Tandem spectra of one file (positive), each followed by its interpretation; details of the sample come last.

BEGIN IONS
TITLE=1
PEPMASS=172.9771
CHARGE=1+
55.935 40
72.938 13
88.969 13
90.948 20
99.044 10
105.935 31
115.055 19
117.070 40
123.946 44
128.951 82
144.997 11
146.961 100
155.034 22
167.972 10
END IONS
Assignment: Likely inorganic or metal-containing ion. Observed at 0.5 min.

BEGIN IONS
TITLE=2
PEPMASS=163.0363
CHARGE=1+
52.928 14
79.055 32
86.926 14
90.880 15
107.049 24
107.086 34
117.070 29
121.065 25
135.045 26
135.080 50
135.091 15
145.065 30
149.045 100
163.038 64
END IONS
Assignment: Likely siloxane background ion. This scan alone may not settle the call. Observed at 0.5 min.

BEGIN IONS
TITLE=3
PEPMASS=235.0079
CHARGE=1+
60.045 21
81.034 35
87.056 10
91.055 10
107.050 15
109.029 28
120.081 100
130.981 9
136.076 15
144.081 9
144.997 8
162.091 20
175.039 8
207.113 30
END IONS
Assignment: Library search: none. Formula: undetermined. By mass alone: 109.029 C6H5O2+, 81.034 C5H5O+. Observed at 0.5 min.

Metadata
Organisms in the study include: Botrytis cinerea, Bacillus subtilis
Instrument: Q Exactive HF
Preparation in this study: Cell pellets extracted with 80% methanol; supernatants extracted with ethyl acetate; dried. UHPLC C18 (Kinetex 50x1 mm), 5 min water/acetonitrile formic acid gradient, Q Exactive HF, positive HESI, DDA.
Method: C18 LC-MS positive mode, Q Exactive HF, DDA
Title: Botrytis-Bacillus - Interaction
Repository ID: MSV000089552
